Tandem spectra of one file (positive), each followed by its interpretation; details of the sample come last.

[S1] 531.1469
strong (>30%): 531.1469 [C24H28NaO12+ (precursor)] 207.0654 [C11H11O4+] 351.0832 [C18H16NaO6+]
medium (5-30%): 369.0931 [C18H18NaO7+] 187.0372 [C9H8NaO3+] 352.1335 177.0549 [C10H9O3+] 304.6874 198.8913
Interpretation: Tentative composition C24H28NaO12+. Retention time: 293 s.
Ranked candidates for C24H28O12 [M+Na]+: COC(=O)C1=COC(OC2OC(CO)C(O)C(O)C2O)C2C1C=CC2(O)COC(=O)c1ccccc1, p=16%; other, p=84%

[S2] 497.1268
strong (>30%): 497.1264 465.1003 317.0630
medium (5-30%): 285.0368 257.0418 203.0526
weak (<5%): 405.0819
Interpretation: Losses from the precursor: CH4O to 465.1003, C6H12O6 to 317.0630. Ranked ion formulas (unconfirmed): C20H26NaO13+ (score 0.83, explains 97%). Top candidate: [M+Na]+ of C20H26O13. Under C20H26NaO13+: peaks explained: 465.1003 C19H22NaO12+, 317.0630 C14H14NaO7+, 285.0368 C13H10NaO6+, 257.0418 C12H10NaO5+, 203.0526 C6H12NaO6+. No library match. Retention time: 283 s.

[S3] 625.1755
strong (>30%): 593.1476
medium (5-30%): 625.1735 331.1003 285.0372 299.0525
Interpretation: Ion formula C28H33O16+; adduct and structure open. This scan alone may not settle the call. Retention time: 312 s.

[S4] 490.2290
strong (>30%): 85.0289 [C4H5O2+] 129.0547 [C6H9O3+] 71.0498 [C4H7O+]
medium (5-30%): 147.0651 [C6H11O4+] 165.0911 [C10H13O2+] 164.0917 [C6H14NO4+] 75.0446 [C3H7O2+]
weak (<5%): 83.0497 [C5H7O+] 57.0343 [C3H5O+]
Interpretation: [M+NH4]+ of C22H32O11; a weak lead is Eugenol rutinoside, C=CCc1ccc(OC2OC(COC3OC(C)C(O)C(O)C3O)C(O)C(O)C2O)c(OC)c1 or something close to it. Retention time: 290 s.
Ranked candidates for C22H32O11 [M+NH4]+: Eugenol rutinoside, C=CCc1ccc(OC2OC(COC3OC(C)C(O)C(O)C3O)C(O)C(O)C2O)c(OC)c1, p=35%; other, p=65%

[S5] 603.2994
strong (>30%): 603.2982 [C27H48NaO13+ (precursor)] 363.0895 [C12H20NaO11+]
medium (5-30%): 365.1052 [C12H22NaO11+]
weak (<5%): 425.2516 [C21H38NaO7+]
Interpretation: C27H48NaO13+; most likely C27H48O13 as [M+Na]+. No structure assigned. This scan alone may not settle the call. Retention time: 271 s.
Ranked candidates for C27H48O13 [M+Na]+: C=CC(C)(CCC=C(C)CCC(OC1OC(CO)C(O)C(O)C1O)C(C)(C)O)OC1OC(CO)C(O)C(O)C1O (in silico), p=11%; C=CC(C)(CCC=C(C)CCC(O)C(C)(C)OC1OC(CO)C(O)C(O)C1O)OC1OC(CO)C(O)C(O)C1O (in silico), p=4%; other, p=85%

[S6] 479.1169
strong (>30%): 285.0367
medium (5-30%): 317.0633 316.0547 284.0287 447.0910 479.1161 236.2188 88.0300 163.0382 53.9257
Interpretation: Tentative composition C22H23O12+. This scan alone may not settle the call. Retention time: 305 s.

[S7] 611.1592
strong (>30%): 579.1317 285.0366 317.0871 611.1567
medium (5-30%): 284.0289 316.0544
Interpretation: Losses from the precursor: CH4O to 579.1317. Ranked ion formulas (unconfirmed): C25H32NaO16+ (score 0.31, explains 97%). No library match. Retention time: 306 s.

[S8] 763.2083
strong (>30%): 177.0546 [C10H9O3+] 263.0548 [C13H11O6+] 425.1073 [C19H21O11+]
medium (5-30%): 145.0282 [C9H5O2+]
Interpretation: C35H39O19+; most likely C35H38O19 as [M+H]+. No structure assigned. Retention time: 294 s.

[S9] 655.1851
strong (>30%): 623.1577 [C26H32NaO16+]
medium (5-30%): 655.1831 [C27H36NaO17+ (precursor)] 299.0524 [C14H12NaO6+] 347.0957 [C12H20NaO10+]
Interpretation: Tentative composition C27H36NaO17+. Retention time: 301 s.

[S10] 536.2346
strong (>30%): 195.1016 [C11H15O3+] 85.0290 [C4H5O2+]
medium (5-30%): 145.0497 [C6H9O4+] 163.0755 [C10H11O2+] 127.0390 [C6H7O3+] 97.0288 [C5H5O2+]
weak (<5%): 163.0614 154.0628 144.0653
Interpretation: [M+NH4]+ of C23H34O13; a weak lead is C=CCc1cc(OC)c(OC2OC(COC3OC(CO)C(O)C(O)C3O)C(O)C(O)C2O)c(OC)c1 or something close to it. Retention time: 276 s.
Ranked candidates for C23H34O13 [M+NH4]+: C=CCc1cc(OC)c(OC2OC(COC3OC(CO)C(O)C(O)C3O)C(O)C(O)C2O)c(OC)c1, p=23%; other, p=77%

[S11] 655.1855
strong (>30%): 623.1577 [C26H32NaO16+]
medium (5-30%): 655.1837 [C27H36NaO17+ (precursor)] 299.0524 [C14H12NaO6+] 347.0944 [C12H20NaO10+]
Interpretation: Tentative composition C27H36NaO17+. Retention time: 300 s.

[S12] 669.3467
strong (>30%): 669.3452 [C32H54NaO13+ (precursor)] 365.1052 [C12H22NaO11+] 363.0898 [C12H20NaO11+]
medium (5-30%): 177.0554 [C10H9O3+]
Interpretation: Tentative composition C32H54NaO13+. Retention time: 311 s.

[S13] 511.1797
strong (>30%): 511.1786 [C22H32NaO12+ (precursor)] 331.1152 [C16H20NaO6+]
medium (5-30%): 349.1252 [C16H22NaO7+] 197.0209 [C10H6NaO3+] 215.0308 [C10H8NaO4+] 493.1635 257.1941
weak (<5%): 387.9862 187.0365 [C9H8NaO3+] 162.9491 [CNaO8+] 89.0306
Interpretation: C22H32NaO12+; most likely C22H32O12 as [M+Na]+. No structure assigned. Likely class: Prenol lipids. Retention time: 312 s.

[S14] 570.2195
strong (>30%): 107.0494 [C7H7O+] 91.0548 [C7H7+]
medium (5-30%): 145.0496 [C6H9O4+] 85.0289 [C4H5O2+] 127.0389 [C6H7O3+] 163.0595 [C6H11O5+]
Interpretation: [M+NH4]+ of C26H32O13; a weak lead is O=C(OCc1ccccc1)c1ccccc1OC1OC(COC2OC(CO)C(O)C(O)C2O)C(O)C(O)C1O or something close to it. Retention time: 312 s.
Ranked candidates for C26H32O13 [M+NH4]+: O=C(OCc1ccccc1)c1ccccc1OC1OC(COC2OC(CO)C(O)C(O)C2O)C(O)C(O)C1O, p=18%; other, p=82%

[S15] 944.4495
strong (>30%): 469.2946 [C29H41O5+] 517.3158 [C30H45O7+]
medium (5-30%): 127.0391 [C6H7O3+] 105.0187 [C3H5O4+] 85.0289 [C4H5O2+] 145.0499 [C6H9O4+] 231.0498 [C9H11O7+] 263.1281 [C15H19O4+] 109.0287 [C6H5O2+] 97.0287 [C5H5O2+] 499.3035 [C30H43O6+]
weak (<5%): 481.2939 [C30H41O5+]
Interpretation: Tentative composition C45H70NO20+. Retention time: 278 s.

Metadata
Species: Pentas
Instrument: Orbitrap Fusion
Setting: botanical garden, adult live plants
Material: leaf
Title: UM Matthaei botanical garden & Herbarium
